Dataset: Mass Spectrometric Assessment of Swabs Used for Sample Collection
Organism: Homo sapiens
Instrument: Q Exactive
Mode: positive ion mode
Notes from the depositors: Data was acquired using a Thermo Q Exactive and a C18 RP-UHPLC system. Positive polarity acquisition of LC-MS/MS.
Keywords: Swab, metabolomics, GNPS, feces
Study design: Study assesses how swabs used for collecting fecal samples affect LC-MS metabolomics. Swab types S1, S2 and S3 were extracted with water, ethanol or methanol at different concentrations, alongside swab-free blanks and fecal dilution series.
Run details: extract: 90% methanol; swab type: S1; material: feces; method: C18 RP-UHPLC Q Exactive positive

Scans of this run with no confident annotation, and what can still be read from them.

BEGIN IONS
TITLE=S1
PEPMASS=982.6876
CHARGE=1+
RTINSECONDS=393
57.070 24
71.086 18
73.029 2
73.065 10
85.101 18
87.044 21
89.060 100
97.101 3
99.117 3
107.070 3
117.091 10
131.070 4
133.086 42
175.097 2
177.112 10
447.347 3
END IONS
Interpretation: Ion C47H100NO19+, likely [M+NH4]+ of C47H96O19; structure open. Estimated probability 0.89.
Ranked candidates for C47H96O19 [M+NH4]+: CCCCCCCCCCCOCCOCCOCCOCCOCCOCCOCCOCCOCCOCCOCCOCCOCCOCCOCCOCCOCCOCCO 44%; none of these 56%

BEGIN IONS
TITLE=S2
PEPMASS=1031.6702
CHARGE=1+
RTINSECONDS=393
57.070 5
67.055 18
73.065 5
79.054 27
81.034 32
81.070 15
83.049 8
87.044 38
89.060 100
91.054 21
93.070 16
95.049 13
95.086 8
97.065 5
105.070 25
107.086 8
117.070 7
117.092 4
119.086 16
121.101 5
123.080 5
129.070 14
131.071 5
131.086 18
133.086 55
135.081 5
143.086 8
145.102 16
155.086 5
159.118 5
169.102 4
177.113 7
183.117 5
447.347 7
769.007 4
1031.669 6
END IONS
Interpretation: Low-mass fragments fit 89.060 C4H9O2+, 87.044 C4H7O2+, 81.034 C5H5O+. Commonly read as 89.060 (polyethylene glycol unit), though other structures fit.

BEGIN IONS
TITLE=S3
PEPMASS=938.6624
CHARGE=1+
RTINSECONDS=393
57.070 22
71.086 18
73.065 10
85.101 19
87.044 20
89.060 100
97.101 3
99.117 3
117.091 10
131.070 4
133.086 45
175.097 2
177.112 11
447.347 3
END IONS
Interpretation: Peaks explained: 89.060 C4H9O2+, 57.070 C4H9+. [M+NH4]+ of C45H92O18; a weak lead is CCCCCCCCCCCOCCOCCOCCOCCOCCOCCOCCOCCOCCOCCOCCOCCOCCOCCOCCOCCOCCO or something close to it. Estimated probability 0.51.
Ranked candidates for C45H92O18 [M+NH4]+: CCCCCCCCCCCOCCOCCOCCOCCOCCOCCOCCOCCOCCOCCOCCOCCOCCOCCOCCOCCOCCO 51%; none of these 49%

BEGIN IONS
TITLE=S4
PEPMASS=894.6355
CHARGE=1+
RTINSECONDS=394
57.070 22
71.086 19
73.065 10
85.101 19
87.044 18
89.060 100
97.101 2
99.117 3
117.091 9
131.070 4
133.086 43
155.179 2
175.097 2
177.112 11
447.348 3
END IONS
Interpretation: Main product ions: 89.060 C4H9O2+, 85.101 C6H13+, 71.086 C5H11+, 57.070 C4H9+. [M+NH4]+ of C43H88O17; a weak lead is CCCCCCCCCCCOCCOCCOCCOCCOCCOCCOCCOCCOCCOCCOCCOCCOCCOCCOCCOCCO or something close to it. Likely class: Organooxygen compounds. Estimated probability 0.69.
Ranked candidates for C43H88O17 [M+NH4]+: CCCCCCCCCCCOCCOCCOCCOCCOCCOCCOCCOCCOCCOCCOCCOCCOCCOCCOCCOCCO 69%; none of these 31%

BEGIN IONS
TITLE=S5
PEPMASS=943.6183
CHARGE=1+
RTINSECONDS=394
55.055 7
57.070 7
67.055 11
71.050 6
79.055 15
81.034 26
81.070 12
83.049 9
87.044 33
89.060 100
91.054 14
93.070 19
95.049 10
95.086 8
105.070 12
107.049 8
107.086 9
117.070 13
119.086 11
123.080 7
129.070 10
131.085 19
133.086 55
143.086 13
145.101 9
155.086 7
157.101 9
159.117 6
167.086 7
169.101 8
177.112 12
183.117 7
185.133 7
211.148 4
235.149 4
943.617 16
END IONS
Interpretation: Ion C45H92NaO18+, likely [M+Na]+ of C45H92O18; structure open. Another ion of the same compound would help confirm this. Estimated probability 0.89.

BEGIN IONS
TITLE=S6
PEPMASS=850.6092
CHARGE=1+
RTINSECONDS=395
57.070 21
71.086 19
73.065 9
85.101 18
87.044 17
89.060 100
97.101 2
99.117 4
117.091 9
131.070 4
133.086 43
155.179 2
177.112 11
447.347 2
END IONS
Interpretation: [M+NH4]+ of C41H84O16; a weak lead is CCCCCCCCCCCOCCOCCOCCOCCOCCOCCOCCOCCOCCOCCOCCOCCOCCOCCOCCO or something close to it. Estimated probability 0.52.
Ranked candidates for C41H84O16 [M+NH4]+: CCCCCCCCCCCOCCOCCOCCOCCOCCOCCOCCOCCOCCOCCOCCOCCOCCOCCOCCO 40%; none of these 60%

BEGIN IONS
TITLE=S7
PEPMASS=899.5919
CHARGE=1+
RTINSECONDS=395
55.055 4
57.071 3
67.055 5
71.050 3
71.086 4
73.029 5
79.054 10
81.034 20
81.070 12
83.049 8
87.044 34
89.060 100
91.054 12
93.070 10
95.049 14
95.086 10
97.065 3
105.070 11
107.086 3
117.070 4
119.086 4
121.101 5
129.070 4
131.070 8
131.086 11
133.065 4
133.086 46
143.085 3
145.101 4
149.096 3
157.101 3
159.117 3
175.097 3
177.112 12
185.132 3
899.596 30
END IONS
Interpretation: [M+Na]+ of C43H88O17; a weak lead is CCCCCCCCCCCOCCOCCOCCOCCOCCOCCOCCOCCOCCOCCOCCOCCOCCOCCOCCOCCO or something close to it. Another ion of the same compound would help confirm this. Estimated probability 0.63.

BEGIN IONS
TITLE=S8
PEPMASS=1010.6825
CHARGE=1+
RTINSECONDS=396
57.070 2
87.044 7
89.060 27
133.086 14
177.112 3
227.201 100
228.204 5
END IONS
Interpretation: Ion C48H100NO20+, likely [M+NH4]+ of C48H96O20; structure open. Estimated probability 0.89.
Ranked candidates for C48H96O20 [M+NH4]+: CCCCCCCCCCCC(=O)OCCOCCOCCOCCOCCOCCOCCOCCOCCOCCOCCOCCOCCOCCOCCOCCOCCOCCO (in silico) 19%; none of these 81%
